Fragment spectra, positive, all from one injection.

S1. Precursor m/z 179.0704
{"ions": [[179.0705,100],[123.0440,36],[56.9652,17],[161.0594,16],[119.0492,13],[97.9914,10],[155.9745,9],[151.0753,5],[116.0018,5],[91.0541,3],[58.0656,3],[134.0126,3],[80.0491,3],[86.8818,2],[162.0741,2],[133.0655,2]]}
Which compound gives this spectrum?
Likely formula C10H10O3 ([M+H]+, ion C10H11O3+). Retention 132 s.
Assigned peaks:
  91.0541 C7H7+ (C3H4O3 lost)
  119.0492 C8H7O+ (C2H4O2 lost)
  123.0440 C7H7O2+ (C3H4O lost)
  133.0655 C9H9O+ (CH2O2 lost)
  151.0753 C9H11O2+ (CO lost)
  161.0594 C10H9O2+ (H2O lost)
  179.0705 C10H11O3+ precursor
Possible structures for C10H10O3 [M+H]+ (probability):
  5,6-dihydroxy-2-methyl-2,3-dihydroinden-1-one, CC1Cc2cc(O)c(O)cc2C1=O, p=9%
  Coniferyl aldehyde, COc1cc(C=CC=O)ccc1O, p=5%
  not listed, p=86%

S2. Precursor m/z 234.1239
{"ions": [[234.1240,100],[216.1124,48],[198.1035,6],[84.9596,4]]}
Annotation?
Likely formula C12H15N3O2 ([M+H]+, ion C12H16N3O2+). A better scan would help confirm this. Retention 135 s.
Assigned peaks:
  216.1124 C12H14N3O+ (H2O lost)
  234.1240 C12H16N3O2+ precursor

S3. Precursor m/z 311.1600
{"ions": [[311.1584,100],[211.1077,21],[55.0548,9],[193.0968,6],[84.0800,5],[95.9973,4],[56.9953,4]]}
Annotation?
Likely formula C15H22N2O5 ([M+H]+, ion C15H23N2O5+). A better scan would help confirm this. Retention 137 s.
Assigned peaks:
  55.0548 C4H7+
  84.0800 C5H10N+
  193.0968 C10H13N2O2+
  211.1077 C10H15N2O3+
  311.1584 C15H23N2O5+ precursor

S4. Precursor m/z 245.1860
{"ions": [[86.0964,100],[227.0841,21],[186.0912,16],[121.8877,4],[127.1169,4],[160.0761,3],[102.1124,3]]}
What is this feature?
Ion formula probably C12H25N2O3+. Retention 139 s.
Assigned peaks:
  86.0964 C5H12N+
Possible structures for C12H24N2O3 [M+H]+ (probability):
  Leucylleucine, CC(C)CC(N)C(=O)NC(CC(C)C)C(=O)O, p=8%
  CCN(CC)CCC(=O)NC(C(=O)O)C(C)C (in silico), p=4%
  H-Leu-Ile-OH, CCC(C)C(NC(=O)C(N)CC(C)C)C(=O)O, p=3%
  not listed, p=85%

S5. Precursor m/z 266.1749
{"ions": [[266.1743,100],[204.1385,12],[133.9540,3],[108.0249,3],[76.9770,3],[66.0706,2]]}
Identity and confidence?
Likely formula C15H23NO3 ([M+H]+, ion C15H24NO3+). Retention 140 s.
Assigned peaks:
  204.1385 C13H18NO+ (C2H6O2 lost)
  266.1743 C15H24NO3+ precursor

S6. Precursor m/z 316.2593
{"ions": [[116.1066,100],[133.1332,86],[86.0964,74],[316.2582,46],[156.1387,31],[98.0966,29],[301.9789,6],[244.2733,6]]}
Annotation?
Tentative formulas, best first: C16H34N3O3+, score 0.82. The first would be C16H33N3O3 as [M+H]+. Assuming C16H34N3O3+: assigned ions: 244.2733 C14H34N3+, 156.1387 C9H18NO+, 133.1332 C6H17N2O+, 116.1066 C6H14NO+, 98.0966 C6H12N+, 86.0964 C5H12N+. Retention 140 s.

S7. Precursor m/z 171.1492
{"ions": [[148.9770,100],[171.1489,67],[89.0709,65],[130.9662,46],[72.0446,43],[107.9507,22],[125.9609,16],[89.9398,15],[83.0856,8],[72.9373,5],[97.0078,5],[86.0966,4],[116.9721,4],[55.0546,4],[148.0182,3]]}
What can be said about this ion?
Ion formula probably C9H19N2O+. Some main peaks are unassigned, so the spectrum may be mixed. Retention 144 s.

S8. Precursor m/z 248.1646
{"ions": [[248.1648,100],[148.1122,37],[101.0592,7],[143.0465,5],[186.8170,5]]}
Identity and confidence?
Likely formula C15H21NO2 ([M+H]+, ion C15H22NO2+). Retention 145 s.
Assigned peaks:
  101.0592 C5H9O2+
  148.1122 C10H14N+
  248.1648 C15H22NO2+ precursor

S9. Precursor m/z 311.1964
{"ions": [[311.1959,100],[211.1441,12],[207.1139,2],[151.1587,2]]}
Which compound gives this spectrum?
Ion formula probably C16H27N2O4+. Retention 146 s.
Assigned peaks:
  211.1441 C11H19N2O2+
  311.1959 C16H27N2O4+ precursor
Possible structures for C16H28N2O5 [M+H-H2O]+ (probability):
  CCCC(NC(=O)OC(C)(C)C)C(OC(C)=O)C(=O)NC1CC1, p=11%
  not listed, p=89%

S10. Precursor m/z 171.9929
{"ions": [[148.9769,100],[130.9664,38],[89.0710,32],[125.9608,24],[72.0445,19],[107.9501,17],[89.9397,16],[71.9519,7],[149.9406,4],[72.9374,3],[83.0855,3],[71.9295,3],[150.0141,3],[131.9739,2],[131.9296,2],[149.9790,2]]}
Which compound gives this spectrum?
Reads as inorganic or metal-containing ion. Retention 146 s.

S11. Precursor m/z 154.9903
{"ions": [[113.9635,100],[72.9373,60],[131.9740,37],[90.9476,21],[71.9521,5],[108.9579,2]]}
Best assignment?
Reads as inorganic or metal-containing ion. Retention 152 s.

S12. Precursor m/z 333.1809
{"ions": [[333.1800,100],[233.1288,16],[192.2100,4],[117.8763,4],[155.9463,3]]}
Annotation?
Ion formula probably C18H25N2O4+. Retention 154 s.
Assigned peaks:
  233.1288 C13H17N2O2+
  333.1800 C18H25N2O4+ precursor

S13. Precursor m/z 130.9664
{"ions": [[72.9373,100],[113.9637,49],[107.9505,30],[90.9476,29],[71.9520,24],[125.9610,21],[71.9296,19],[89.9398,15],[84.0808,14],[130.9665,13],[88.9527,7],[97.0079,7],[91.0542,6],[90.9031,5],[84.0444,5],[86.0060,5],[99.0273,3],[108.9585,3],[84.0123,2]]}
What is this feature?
Reads as inorganic or metal-containing ion. Retention 155 s.

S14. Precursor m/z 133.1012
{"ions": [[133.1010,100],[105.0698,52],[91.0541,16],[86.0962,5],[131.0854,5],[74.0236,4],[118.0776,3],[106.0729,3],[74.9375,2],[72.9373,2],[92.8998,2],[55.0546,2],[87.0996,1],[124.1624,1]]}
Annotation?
Neutral losses: C2H4 to 105.0698, C3H6 to 91.0541. Low-mass fragments fit 131.0854 C10H11+, 105.0698 C8H9+, 91.0541 C7H7+. Retention 157 s.

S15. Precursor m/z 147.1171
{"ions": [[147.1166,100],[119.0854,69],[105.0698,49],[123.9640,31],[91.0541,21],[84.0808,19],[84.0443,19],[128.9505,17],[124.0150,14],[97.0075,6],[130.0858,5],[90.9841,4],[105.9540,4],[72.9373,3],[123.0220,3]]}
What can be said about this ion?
Neutral losses: C2H4 to 119.0854, C3H6 to 105.0698, C4H8 to 91.0541. Low-mass fragments fit 119.0854 C9H11+, 105.0698 C8H9+, 91.0541 C7H7+. Retention 157 s.

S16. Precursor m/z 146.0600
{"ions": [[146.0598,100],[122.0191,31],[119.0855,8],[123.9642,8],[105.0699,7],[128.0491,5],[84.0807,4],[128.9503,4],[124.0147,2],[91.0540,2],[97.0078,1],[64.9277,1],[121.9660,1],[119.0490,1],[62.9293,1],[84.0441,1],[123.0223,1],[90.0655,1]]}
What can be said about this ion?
Ion formula C9H8NO+; adduct and structure open. Retention 157 s.

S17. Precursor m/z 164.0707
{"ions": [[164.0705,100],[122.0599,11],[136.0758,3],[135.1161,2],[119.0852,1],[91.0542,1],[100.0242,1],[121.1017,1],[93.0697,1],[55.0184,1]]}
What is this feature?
Ion formula probably C9H10NO2+. Retention 158 s.
Assigned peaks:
  55.0184 C3H3O+
  91.0542 C7H7+ (C2H3NO2 lost)
  93.0697 C7H9+ (C2HNO2 lost)
  122.0599 C7H8NO+ (C2H2O lost)
  136.0758 C8H10NO+ (CO lost)
  164.0705 C9H10NO2+ precursor
Possible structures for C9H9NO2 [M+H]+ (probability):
  4-Acetamidobenzaldehyde, CC(=O)Nc1ccc(C=O)cc1, p=6%
  7-Hydroxy-3,4-dihydrocarbostyril, O=C1CCc2ccc(O)cc2N1, p=4%
  not listed, p=90%

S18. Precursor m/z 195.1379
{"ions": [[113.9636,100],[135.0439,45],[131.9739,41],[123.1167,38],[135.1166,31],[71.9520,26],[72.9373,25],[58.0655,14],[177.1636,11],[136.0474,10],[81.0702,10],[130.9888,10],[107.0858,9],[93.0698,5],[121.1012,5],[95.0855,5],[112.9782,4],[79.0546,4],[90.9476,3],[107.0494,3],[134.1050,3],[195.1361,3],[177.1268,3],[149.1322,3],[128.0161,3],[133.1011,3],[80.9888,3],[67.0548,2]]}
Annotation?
Likely formula C12H18O2 ([M+H]+, ion C12H19O2+). Some main peaks are unassigned, so the spectrum may be mixed. Retention 161 s.

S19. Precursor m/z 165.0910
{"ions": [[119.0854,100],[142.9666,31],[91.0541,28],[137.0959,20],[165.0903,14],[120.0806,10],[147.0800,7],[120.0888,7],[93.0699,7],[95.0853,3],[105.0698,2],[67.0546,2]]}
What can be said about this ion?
Neutral losses: CO to 137.0959, CH2O2 to 119.0854. Low-mass fragments fit 137.0959 C9H13O+, 120.0806 C8H10N+, 119.0854 C9H11+, 93.0699 C7H9+, 91.0541 C7H7+. Retention 163 s.

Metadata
Source: Rattus
Instrument: Q Exactive
Preparation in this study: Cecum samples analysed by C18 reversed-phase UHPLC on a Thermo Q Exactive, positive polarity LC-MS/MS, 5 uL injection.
Material: cecum
Method: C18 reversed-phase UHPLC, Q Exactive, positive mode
Data set: SEED - Rat Cecum
Keywords: SEED, CMI, rat, cecum
